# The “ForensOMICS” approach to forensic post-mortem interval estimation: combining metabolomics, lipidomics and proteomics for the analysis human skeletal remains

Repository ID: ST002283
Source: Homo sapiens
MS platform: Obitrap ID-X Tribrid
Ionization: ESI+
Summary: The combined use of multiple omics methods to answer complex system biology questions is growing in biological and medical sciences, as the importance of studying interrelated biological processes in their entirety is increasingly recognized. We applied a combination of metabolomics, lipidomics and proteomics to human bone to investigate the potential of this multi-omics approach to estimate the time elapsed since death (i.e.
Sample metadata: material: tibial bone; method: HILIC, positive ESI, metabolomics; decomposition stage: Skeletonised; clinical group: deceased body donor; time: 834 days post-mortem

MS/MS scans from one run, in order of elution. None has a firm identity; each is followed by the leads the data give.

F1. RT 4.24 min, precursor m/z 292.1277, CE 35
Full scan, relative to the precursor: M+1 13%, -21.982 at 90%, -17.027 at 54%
[84.0440, 0.31] C4H6NO+ / [91.0538, 0.04] / [92.0627, 0.02] / [107.0486, 0.12] C7H7O+ / [119.0485, 0.07] C8H7O+ / [125.0704, 0.03] / [136.0751, 1.00] C8H10NO+ / [153.0652, 0.06] C7H9N2O2+ / [202.0852, 0.11] C12H12NO2+ (loss of C2H6N2O2) / [229.7676, 0.02] / [247.1068, 0.57] C13H15N2O3+ (loss of CH3NO) / [292.1258, 0.45] precursor
Annotation: Tentative composition C14H18N3O4+. Class: Carboxylic acids and derivatives. Confidence 0.76.

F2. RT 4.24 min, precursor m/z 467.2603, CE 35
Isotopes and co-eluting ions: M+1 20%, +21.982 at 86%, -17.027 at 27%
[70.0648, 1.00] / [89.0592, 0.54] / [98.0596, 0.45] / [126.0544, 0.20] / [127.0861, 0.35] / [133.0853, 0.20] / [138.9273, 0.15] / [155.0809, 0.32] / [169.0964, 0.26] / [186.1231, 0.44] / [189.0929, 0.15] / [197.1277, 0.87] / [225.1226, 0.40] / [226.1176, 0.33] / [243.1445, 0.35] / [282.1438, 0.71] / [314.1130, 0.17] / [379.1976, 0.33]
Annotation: No confident formula. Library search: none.

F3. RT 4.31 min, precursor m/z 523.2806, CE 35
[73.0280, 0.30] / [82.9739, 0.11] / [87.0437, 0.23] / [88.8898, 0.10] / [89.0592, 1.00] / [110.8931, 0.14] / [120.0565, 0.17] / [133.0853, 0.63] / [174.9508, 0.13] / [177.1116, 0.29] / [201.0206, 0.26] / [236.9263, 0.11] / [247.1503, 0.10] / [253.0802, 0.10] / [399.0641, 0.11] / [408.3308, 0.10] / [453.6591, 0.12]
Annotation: No confident formula. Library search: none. The spectrum may be mixed.
